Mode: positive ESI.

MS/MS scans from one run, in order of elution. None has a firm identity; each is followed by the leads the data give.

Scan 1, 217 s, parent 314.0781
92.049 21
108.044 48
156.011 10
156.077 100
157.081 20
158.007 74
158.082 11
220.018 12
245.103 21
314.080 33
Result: Fragments with one fitting formula: 158.082 C7H12NO3+, 156.077 C6H10N3O2+, 108.044 C6H6NO+, 92.049 C6H6N+. No formula scored well. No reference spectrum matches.

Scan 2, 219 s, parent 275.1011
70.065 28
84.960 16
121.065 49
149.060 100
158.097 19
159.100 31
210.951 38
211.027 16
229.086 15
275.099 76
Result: Fragments with one fitting formula: 158.097 C11H12N+, 121.065 C8H9O+, 70.065 C4H8N+. No formula scored well. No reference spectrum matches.

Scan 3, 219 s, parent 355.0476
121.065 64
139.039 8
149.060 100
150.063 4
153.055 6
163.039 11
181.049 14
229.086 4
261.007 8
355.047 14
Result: Fragments with one fitting formula: 153.055 C8H9O3+, 139.039 C7H7O3+, 121.065 C8H9O+. Ranked ion formulas (unconfirmed): C15H15O8S+ (score 0.49, explains 86%); C18H12ClN2O4+ (score 0.38, explains 89%). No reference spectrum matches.

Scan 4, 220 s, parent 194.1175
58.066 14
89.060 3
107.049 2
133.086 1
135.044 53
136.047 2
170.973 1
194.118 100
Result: [M]+ of C11H16NO2; best candidate, uncertain: (4-carboxyphenyl)methyl-trimethylazanium, C[N+](C)(C)Cc1ccc(C(=O)O)cc1. Confidence 0.58.
Possible structures for C11H16NO2 [M]+ (probability): 0.58 (4-carboxyphenyl)methyl-trimethylazanium, C[N+](C)(C)Cc1ccc(C(=O)O)cc1; 0.06 (3-carboxyphenyl)methyl-trimethylazanium, C[N+](C)(C)Cc1cccc(C(=O)O)c1; 0.36 other
Peaks: 58.066 = C3H8N+; 107.049 = C7H7O+; 135.044 = C8H7O2+; 194.118 = C11H16NO2+ precursor

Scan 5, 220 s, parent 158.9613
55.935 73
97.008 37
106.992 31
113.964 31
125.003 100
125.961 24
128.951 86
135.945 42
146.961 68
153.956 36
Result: Likely inorganic or metal-containing ion. Confidence 0.80.

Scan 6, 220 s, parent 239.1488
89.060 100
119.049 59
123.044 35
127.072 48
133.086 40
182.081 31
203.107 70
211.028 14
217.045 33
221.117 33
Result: Tentatively pentaethylene glycol, OCCOCCOCCOCCOCCO or a related isomer (C10H22O6, [M+H]+). Confidence 0.52.
Possible structures for C10H22O6 [M+H]+ (probability): 0.44 pentaethylene glycol, OCCOCCOCCOCCOCCO; 0.56 other
Peaks: 89.060 = C4H9O2+; 119.049 = C8H7O+; 123.044 = C7H7O2+; 133.086 = C6H13O3+

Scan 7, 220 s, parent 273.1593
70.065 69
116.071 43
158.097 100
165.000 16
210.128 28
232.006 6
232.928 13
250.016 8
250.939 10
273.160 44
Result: Ion formula probably C16H21N2O2+. Confidence 0.64.
Peaks: 70.065 = C4H8N+; 116.071 = C5H10NO2+; 158.097 = C11H12N+; 210.128 = C15H16N+; 273.160 = C16H21N2O2+ precursor

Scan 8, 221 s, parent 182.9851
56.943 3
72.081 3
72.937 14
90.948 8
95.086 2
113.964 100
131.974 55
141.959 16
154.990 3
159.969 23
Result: Likely inorganic or metal-containing ion. Confidence 0.80.
